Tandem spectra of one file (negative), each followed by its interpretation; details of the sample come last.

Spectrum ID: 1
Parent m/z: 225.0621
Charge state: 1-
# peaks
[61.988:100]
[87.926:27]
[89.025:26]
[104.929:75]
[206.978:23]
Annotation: Ion formula probably C7H13O8-. This ion alone may not settle the call. Much of the strong signal is not assigned to this ion. Observed at 22.1 min. Collision energy 53.

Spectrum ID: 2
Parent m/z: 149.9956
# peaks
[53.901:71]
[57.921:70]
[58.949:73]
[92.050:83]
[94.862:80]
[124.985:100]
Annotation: Reads as inorganic or metal-containing ion. (p = 0.65). Observed at 24.8 min. Collision energy 53.

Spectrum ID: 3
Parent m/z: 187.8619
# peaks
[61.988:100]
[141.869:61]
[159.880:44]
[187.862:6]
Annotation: Reads as inorganic or metal-containing ion. (p = 0.80). Observed at 29.4 min. Collision energy 53.

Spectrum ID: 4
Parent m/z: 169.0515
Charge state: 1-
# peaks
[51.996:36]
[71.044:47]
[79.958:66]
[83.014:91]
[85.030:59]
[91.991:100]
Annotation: Assigned ions: 85.030 C4H5O2-, 83.014 C4H3O2-. Ion formula probably C8H9O4-. (p = 0.85). Observed at 30.1 min. Collision energy 53.

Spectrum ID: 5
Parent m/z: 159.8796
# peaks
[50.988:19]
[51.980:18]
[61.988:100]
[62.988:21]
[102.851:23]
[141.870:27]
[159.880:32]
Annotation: Reads as inorganic or metal-containing ion. (p = 0.65). Observed at 29.6 min. Collision energy 53.

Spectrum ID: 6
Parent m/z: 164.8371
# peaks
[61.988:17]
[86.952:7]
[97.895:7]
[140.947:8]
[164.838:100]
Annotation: Reads as inorganic or metal-containing ion. (p = 0.65). Observed at 29.3 min. Collision energy 53.

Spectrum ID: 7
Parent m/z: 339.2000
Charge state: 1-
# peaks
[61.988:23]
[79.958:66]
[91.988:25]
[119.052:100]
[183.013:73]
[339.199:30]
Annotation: Ion formula probably C19H31O3S-. Observed at 31.9 min. Collision energy 53.

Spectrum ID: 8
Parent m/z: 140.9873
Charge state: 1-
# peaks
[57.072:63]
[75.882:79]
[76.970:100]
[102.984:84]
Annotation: Reads as inorganic or metal-containing ion. (p = 0.65). Observed at 25.8 min. Collision energy 53.

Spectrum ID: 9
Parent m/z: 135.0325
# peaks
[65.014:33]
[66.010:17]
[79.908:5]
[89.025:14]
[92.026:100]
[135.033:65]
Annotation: Neutral losses: HNCO to 92.026. Observed at 19.3 min. Collision energy 53.

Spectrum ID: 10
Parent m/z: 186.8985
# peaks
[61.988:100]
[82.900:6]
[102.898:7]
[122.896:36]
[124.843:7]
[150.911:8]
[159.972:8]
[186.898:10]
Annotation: Reads as inorganic or metal-containing ion. (p = 0.65). Observed at 22.5 min. Collision energy 53.

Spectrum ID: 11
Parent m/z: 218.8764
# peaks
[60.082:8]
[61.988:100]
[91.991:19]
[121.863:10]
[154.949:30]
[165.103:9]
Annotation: Unknown. Observed at 24.1 min. Collision energy 53.

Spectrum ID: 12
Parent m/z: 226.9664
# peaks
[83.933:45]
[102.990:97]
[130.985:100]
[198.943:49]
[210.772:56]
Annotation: Reads as inorganic or metal-containing ion. (p = 0.65). Observed at 15.9 min. Collision energy 53.

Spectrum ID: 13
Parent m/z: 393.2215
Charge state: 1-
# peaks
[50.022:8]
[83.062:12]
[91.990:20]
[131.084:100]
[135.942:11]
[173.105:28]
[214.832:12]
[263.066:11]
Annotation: Low-mass fragments fit 173.105 C6H13N4O2-, 83.062 C4H7N2-. Observed at 16.5 min. Collision energy 53.

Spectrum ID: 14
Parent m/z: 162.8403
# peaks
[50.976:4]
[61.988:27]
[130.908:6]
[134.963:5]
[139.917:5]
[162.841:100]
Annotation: Reads as inorganic or metal-containing ion. (p = 0.65). Observed at 22.1 min. Collision energy 53.

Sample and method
Species: Mus musculus
Instrument: Thermo Q Exactive Orbitrap
Study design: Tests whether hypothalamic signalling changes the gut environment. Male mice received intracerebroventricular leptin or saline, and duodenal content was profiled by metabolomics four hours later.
Sample metadata: time: 4 h after injection; material: duodenum intestinal content; treatment: intracerebroventricular leptin; dose: 3 µg per mouse; treatment group: Leptin
Project: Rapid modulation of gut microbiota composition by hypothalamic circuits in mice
